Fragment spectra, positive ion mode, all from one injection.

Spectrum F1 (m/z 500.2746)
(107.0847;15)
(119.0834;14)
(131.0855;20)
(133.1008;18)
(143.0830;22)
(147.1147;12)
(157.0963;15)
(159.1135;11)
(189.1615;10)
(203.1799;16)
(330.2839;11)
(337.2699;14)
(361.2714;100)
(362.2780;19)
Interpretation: A weak lead: LPE 18:2, C23H44NO7P, [M+Na]+. A better scan would help confirm this. RT 329 s.
Peak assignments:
361.2714 C21H38NaO3+
203.1799 C15H23+
133.1008 C10H13+
131.0855 C10H11+
107.0847 C8H11+

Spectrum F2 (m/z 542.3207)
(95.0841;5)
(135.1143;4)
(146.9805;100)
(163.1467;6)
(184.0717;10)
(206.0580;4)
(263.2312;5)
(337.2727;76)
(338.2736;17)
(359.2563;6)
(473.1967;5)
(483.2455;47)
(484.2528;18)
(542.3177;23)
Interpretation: Likely formula C26H50NO7P ([M+Na]+, ion C26H50NNaO7P+). Likely class: Glycerophospholipids. RT 331 s.
Peak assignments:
542.3177 C26H50NNaO7P+ (precursor)
483.2455 C23H41NaO7P+
146.9805 C2H5NaO4P+

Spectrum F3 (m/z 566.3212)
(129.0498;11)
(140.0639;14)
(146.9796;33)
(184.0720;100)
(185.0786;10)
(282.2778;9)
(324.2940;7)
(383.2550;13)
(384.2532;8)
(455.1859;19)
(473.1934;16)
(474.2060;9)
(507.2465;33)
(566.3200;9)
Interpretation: Ion formula probably C28H50NNaO7P+. Likely class: Glycerophospholipids. RT 336 s.
Peak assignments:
566.3200 C28H50NNaO7P+ (precursor)
507.2465 C25H41NaO7P+
282.2778 C18H36NO+
185.0786 C7H14NaO4+

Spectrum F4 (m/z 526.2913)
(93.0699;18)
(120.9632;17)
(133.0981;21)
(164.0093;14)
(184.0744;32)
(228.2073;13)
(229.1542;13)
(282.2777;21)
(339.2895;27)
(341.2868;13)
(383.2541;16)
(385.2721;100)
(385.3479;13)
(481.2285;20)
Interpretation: Ion formula probably C27H45NO7P+. Likely class: Glycerophospholipids. RT 337 s.
Peak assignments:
385.2721 C25H37O3+
339.2895 C21H39O3+
282.2777 C18H36NO+
184.0744 C12H10NO+
164.0093 C4H7NO4P+
93.0699 C7H9+

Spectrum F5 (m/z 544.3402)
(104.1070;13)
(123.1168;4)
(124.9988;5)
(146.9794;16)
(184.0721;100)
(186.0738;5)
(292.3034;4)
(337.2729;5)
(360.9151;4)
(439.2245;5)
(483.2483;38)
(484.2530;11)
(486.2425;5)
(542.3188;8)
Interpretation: Probably LPC 20:4, C28H50NO7P, as [M+H]+. RT 338 s.
Peak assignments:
337.2729 C21H37O3+
184.0721 C5H15NO4P+
124.9988 C2H6O4P+
104.1070 C5H14NO+

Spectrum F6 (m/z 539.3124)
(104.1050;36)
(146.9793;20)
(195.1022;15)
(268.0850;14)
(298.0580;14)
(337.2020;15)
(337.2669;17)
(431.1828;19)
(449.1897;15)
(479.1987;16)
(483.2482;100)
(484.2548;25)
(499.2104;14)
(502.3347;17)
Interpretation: Ion formula probably C24H48N2O9P+. This ion alone may not settle the call. RT 340 s.

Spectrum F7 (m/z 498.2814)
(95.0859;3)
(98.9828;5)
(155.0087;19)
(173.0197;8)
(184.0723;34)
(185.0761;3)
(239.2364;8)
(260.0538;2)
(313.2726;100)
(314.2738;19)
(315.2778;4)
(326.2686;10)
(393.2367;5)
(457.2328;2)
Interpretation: Probably LPS 16:0, C22H44NO9P, as [M+H]+. RT 342 s.
Peak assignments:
393.2367 C19H38O6P+
326.2686 C19H36NO3+
313.2726 C19H37O3+
239.2364 C16H31O+
184.0723 C5H15NO4P+
173.0197 C3H10O6P+
155.0087 C3H8O5P+
98.9828 H4O4P+

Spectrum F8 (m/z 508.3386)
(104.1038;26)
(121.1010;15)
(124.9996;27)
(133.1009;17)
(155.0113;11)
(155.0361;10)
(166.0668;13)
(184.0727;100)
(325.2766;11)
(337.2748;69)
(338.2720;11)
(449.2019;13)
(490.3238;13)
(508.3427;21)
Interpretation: Probably LPC 17:1, C25H50NO7P, as [M+H]+. RT 347 s.
Peak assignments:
508.3427 C25H51NO7P+ (precursor)
490.3238 C25H49NO6P+
184.0727 C5H15NO4P+
133.1009 C10H13+
124.9996 C2H6O4P+
121.1010 C9H13+

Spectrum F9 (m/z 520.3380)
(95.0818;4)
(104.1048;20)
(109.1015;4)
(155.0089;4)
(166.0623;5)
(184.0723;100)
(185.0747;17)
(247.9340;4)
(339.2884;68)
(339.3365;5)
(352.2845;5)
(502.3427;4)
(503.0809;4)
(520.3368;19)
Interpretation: A weak lead: LPC 18:2, C26H50NO7P, [M+H]+. RT 347 s.
Peak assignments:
520.3368 C26H51NO7P+ (precursor)
352.2845 C21H38NO3+
339.2884 C21H39O3+
184.0723 C5H15NO4P+
166.0623 C5H13NO3P+
155.0089 C3H8O5P+
109.1015 C8H13+

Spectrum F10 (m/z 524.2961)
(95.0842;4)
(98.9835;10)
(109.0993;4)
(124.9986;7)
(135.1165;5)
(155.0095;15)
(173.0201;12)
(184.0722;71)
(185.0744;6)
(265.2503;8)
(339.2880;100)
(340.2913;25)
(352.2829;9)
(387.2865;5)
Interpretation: A weak lead: LPS 18:1, C24H46NO9P, [M+H]+. RT 359 s.
Peak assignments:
352.2829 C21H38NO3+
339.2880 C21H39O3+
265.2503 C18H33O+
184.0722 C5H15NO4P+
173.0201 C3H10O6P+
155.0095 C3H8O5P+
135.1165 C10H15+
124.9986 C2H6O4P+
98.9835 H4O4P+

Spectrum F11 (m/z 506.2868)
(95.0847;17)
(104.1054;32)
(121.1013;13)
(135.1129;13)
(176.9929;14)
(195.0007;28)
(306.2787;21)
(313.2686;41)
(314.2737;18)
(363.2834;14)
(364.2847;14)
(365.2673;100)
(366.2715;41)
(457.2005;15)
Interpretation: Ion formula probably C24H45NO8P+. RT 359 s.
Peak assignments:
365.2673 C22H37O4+
364.2847 C22H38NO3+
306.2787 C20H36NO+
176.9929 C5H6O5P+
121.1013 C9H13+
104.1054 C5H14NO+
95.0847 C7H11+

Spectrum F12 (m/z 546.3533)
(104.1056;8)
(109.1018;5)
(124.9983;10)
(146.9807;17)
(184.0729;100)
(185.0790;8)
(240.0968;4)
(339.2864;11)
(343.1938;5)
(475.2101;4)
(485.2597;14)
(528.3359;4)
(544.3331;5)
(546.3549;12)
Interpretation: A weak lead: LPC 20:3, C28H52NO7P, [M+H]+. RT 362 s.
Peak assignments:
546.3549 C28H53NO7P+ (precursor)
339.2864 C21H39O3+
184.0729 C5H15NO4P+
124.9983 C2H6O4P+
109.1018 C8H13+
104.1056 C5H14NO+

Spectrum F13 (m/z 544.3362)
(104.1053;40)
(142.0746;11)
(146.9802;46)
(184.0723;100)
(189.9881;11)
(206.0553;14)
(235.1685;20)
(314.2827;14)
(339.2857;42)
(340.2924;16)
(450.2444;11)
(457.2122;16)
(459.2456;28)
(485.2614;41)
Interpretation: Ion formula probably C26H52NNaO7P+. Likely class: Glycerophospholipids. RT 364 s.
Peak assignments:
485.2614 C23H43NaO7P+
459.2456 C21H41NaO7P+
314.2827 C20H37NNa+
235.1685 C15H23O2+
146.9802 C2H5NaO4P+
104.1053 C5H14NO+

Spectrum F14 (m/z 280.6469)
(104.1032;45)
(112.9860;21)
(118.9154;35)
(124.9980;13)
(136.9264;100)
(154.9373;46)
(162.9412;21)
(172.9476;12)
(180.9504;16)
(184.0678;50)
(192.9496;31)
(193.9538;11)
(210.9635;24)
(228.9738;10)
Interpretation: Likely inorganic or metal-containing ion. RT 373 s.

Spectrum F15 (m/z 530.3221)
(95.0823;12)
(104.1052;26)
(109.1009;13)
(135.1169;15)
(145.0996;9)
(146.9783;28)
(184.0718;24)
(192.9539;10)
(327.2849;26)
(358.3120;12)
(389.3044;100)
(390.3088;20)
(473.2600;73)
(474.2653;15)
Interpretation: Ion formula probably C27H49NO7P+. RT 376 s.

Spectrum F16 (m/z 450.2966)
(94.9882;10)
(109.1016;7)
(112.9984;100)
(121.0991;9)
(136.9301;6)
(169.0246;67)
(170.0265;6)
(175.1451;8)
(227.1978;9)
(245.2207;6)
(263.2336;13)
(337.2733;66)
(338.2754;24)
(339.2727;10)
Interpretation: Ion formula probably C22H45NO6P+. This ion alone may not settle the call. RT 379 s.
Peak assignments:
337.2733 C21H37O3+
169.0246 C4H10O5P+
112.9984 CH6O4P+
109.1016 C8H13+
94.9882 CH4O3P+

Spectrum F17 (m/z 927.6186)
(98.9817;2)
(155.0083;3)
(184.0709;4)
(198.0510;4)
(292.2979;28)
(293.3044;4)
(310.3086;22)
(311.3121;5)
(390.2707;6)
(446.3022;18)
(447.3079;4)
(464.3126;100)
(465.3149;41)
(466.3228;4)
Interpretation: Ion formula probably C46H93N2O12P2+. RT 385 s.
Peak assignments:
310.3086 C20H40NO+
292.2979 C20H38N+

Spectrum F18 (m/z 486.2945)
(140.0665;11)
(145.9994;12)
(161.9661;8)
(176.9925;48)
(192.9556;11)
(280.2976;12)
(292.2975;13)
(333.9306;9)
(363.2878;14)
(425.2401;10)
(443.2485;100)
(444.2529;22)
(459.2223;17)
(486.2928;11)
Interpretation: Ion formula probably C23H46NNaO6P+. RT 385 s.
Peak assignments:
486.2928 C23H46NNaO6P+ (precursor)
443.2485 C21H41NaO6P+
425.2401 C21H39NaO5P+
363.2878 C21H40NaO3+
280.2976 C19H38N+
176.9925 C3H7NaO5P+
145.9994 C4H5NO3P+
140.0665 C5H11NNaO2+

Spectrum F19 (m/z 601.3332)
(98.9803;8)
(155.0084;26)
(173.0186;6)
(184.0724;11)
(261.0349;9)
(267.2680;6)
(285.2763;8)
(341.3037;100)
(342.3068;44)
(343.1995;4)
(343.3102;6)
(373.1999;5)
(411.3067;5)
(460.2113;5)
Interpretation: A weak lead: LPI 18:0, C27H53O12P, [M+H]+. RT 387 s.
Peak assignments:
411.3067 C24H43O5+
373.1999 C15H34O8P+
341.3037 C21H41O3+
285.2763 C18H37O2+
267.2680 C18H35O+

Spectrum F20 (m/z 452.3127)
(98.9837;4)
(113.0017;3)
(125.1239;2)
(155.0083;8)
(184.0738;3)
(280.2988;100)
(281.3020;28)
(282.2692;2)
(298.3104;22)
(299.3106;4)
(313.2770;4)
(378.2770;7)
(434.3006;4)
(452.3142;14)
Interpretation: A weak lead: LPE O-17:1, C22H46NO6P, [M+H]+. RT 388 s.
Peak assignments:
452.3142 C22H47NO6P+ (precursor)
434.3006 C22H45NO5P+
378.2770 C19H41NO4P+
298.3104 C19H40NO+
280.2988 C19H38N+
98.9837 H4O4P+

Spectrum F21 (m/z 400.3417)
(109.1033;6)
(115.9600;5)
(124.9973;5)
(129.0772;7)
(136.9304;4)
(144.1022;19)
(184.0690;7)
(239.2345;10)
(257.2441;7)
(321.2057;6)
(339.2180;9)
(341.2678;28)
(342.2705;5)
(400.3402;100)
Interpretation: The ion is C23H46NO4+. RT 399 s.

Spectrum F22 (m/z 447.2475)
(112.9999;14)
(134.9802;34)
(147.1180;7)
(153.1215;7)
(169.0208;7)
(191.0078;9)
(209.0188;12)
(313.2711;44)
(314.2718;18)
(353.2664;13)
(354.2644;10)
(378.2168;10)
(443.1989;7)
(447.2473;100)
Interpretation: Ion formula probably C20H41NaO7P+. RT 400 s.
Peak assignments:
447.2473 C20H41NaO7P+ (precursor)
353.2664 C19H38NaO4+
313.2711 C19H37O3+
191.0078 C4H9NaO5P+
134.9802 CH5NaO4P+
Structure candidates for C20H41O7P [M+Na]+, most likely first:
CCCCCCCCCCCCCCCC(=O)OCC(O)COP(=O)(O)OC (34%)
something else (66%)

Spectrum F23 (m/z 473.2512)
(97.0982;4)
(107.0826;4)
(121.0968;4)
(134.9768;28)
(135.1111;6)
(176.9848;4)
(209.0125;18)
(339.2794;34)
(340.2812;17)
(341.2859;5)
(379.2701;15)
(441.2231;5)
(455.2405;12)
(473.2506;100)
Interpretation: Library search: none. Formula: undetermined. Neutral losses: H2O to 455.2405, CH4O to 441.2231. By mass alone: 135.1111 C5H15N2O2+. RT 411 s.

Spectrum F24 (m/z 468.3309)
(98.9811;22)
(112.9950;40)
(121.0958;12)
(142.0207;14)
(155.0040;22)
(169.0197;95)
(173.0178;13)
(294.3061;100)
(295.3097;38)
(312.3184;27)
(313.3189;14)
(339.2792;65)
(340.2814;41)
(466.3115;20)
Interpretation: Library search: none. Formula: undetermined. By mass alone: 121.0958 C4H13N2O2+. RT 417 s.

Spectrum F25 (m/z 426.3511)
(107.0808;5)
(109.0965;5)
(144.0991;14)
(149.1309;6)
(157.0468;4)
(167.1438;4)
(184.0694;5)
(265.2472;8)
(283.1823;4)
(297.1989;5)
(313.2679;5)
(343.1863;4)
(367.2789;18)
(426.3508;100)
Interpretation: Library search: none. Formula: undetermined. Neutral losses: C3H9N to 367.2789. By mass alone: 167.1438 C11H19O+. RT 418 s.

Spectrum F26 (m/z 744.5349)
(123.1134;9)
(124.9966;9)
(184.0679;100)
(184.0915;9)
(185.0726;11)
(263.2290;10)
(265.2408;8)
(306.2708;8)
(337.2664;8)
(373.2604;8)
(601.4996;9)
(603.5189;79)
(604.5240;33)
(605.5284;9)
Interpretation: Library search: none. Formula: undetermined. Neutral losses: C2H8NO4P to 603.5189. RT 439 s.

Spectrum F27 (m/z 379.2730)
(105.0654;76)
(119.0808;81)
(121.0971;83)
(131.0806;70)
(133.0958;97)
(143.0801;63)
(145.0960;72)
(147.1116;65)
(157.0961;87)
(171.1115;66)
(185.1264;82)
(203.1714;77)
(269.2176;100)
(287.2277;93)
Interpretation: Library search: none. Formula: undetermined. By mass alone: 147.1116 C6H15N2O2+, 145.0960 C6H13N2O2+, 133.0958 C5H13N2O2+, 131.0806 C5H11N2O2+. RT 461 s.

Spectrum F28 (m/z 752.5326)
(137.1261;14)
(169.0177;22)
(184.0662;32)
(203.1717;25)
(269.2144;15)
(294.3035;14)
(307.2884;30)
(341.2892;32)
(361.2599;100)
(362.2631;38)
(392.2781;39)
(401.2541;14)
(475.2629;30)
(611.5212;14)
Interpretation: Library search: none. Formula: undetermined. RT 463 s.

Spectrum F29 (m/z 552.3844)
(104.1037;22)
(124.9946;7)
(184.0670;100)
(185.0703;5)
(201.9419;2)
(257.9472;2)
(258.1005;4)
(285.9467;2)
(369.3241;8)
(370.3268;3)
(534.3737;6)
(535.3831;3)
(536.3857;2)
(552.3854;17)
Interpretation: Ion formula probably C31H54NO7+. This spectrum alone may not be enough to confirm it. Some main peaks are unassigned, so the spectrum may be mixed. RT 464 s.

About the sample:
Organism: Homo sapiens
Instrument: maXis
Preparation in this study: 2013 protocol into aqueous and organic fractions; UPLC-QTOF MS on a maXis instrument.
Method: organic extract, maXis
Material: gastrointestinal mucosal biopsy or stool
Study: Human dataset
Keywords: Human, Gastrointestinal tract
